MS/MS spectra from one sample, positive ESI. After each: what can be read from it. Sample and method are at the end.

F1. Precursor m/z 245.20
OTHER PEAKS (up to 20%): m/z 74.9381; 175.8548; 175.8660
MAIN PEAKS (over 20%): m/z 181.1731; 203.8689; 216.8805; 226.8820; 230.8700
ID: Reads as inorganic or metal-containing ion. A better scan would help confirm this. Confidence 0.78. RT = 19.0 min

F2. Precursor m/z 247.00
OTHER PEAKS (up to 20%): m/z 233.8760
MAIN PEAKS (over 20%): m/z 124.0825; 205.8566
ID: Reads as inorganic or metal-containing ion. A better scan would help confirm this. Confidence 0.78. RT = 19.0 min

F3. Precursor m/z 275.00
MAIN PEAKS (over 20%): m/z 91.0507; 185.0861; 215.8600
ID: Reads as inorganic or metal-containing ion. A better scan would help confirm this. Confidence 0.78. RT = 19.0 min

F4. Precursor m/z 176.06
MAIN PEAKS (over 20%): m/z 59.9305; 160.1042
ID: Reads as inorganic or metal-containing ion. A better scan would help confirm this. Confidence 0.78. RT = 19.0 min

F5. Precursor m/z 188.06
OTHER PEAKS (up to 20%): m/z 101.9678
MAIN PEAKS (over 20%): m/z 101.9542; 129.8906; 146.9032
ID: Reads as inorganic or metal-containing ion. A better scan would help confirm this. Confidence 0.78. RT = 19.0 min

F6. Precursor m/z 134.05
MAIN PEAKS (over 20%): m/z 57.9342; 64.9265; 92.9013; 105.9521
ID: Reads as inorganic or metal-containing ion. Confidence 0.80. RT = 19.0 min

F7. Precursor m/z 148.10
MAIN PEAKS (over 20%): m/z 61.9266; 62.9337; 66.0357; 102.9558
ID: Reads as inorganic or metal-containing ion. A better scan would help confirm this. Confidence 0.78. RT = 19.0 min

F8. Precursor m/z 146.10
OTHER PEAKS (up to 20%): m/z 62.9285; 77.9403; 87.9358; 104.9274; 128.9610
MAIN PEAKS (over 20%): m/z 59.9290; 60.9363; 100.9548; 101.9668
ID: Reads as inorganic or metal-containing ion. Confidence 0.80. RT = 19.1 min

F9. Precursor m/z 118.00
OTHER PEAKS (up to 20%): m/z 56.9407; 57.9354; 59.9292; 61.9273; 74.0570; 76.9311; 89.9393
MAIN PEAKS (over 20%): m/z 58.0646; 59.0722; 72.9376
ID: Reads as inorganic or metal-containing ion. A better scan would help confirm this. Confidence 0.78. RT = 19.1 min

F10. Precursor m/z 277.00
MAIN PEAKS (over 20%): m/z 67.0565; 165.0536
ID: Reads as inorganic or metal-containing ion. A better scan would help confirm this. Confidence 0.78. RT = 19.1 min

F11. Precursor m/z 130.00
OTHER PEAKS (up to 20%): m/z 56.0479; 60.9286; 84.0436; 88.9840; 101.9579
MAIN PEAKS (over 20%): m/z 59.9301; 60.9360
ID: Reads as inorganic or metal-containing ion. Confidence 0.80. RT = 19.1 min

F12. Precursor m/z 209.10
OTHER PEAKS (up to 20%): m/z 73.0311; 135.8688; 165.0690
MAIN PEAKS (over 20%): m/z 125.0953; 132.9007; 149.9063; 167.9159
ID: Reads as inorganic or metal-containing ion. A better scan would help confirm this. Confidence 0.78. RT = 19.1 min

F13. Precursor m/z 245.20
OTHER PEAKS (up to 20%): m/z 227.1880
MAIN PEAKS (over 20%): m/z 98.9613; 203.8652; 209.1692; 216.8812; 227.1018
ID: Reads as inorganic or metal-containing ion. A better scan would help confirm this. Confidence 0.78. RT = 19.1 min

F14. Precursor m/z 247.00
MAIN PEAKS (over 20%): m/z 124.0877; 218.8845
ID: Reads as inorganic or metal-containing ion. A better scan would help confirm this. Confidence 0.78. RT = 19.1 min

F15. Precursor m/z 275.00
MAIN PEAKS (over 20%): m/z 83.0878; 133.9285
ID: Reads as inorganic or metal-containing ion. A better scan would help confirm this. Confidence 0.78. RT = 19.1 min

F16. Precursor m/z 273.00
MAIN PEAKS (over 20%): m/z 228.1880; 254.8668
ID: Reads as inorganic or metal-containing ion. A better scan would help confirm this. Confidence 0.78. RT = 19.1 min

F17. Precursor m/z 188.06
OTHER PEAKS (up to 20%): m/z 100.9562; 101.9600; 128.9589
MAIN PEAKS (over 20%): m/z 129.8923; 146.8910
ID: Reads as inorganic or metal-containing ion. A better scan would help confirm this. Confidence 0.78. RT = 19.1 min

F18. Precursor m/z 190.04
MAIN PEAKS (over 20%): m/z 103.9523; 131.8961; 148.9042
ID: Reads as inorganic or metal-containing ion. A better scan would help confirm this. Confidence 0.78. RT = 19.1 min

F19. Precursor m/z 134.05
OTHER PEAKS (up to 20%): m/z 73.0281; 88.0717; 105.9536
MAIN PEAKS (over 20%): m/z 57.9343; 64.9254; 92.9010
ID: Reads as inorganic or metal-containing ion. Confidence 0.80. RT = 19.1 min

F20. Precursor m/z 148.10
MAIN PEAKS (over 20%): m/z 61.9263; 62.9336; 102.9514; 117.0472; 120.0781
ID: Reads as inorganic or metal-containing ion. A better scan would help confirm this. Confidence 0.78. RT = 19.1 min

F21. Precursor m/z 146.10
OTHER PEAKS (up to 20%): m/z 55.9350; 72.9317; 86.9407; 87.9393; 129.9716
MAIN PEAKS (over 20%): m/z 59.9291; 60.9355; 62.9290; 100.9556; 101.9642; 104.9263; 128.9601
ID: Reads as inorganic or metal-containing ion. Confidence 0.80. RT = 19.1 min

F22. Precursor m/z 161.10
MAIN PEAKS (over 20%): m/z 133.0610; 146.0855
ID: Reads as inorganic or metal-containing ion. A better scan would help confirm this. Confidence 0.78. RT = 19.1 min

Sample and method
Instrument: ABI Sciex 5600 TripleTOF
Run type: standard
Sample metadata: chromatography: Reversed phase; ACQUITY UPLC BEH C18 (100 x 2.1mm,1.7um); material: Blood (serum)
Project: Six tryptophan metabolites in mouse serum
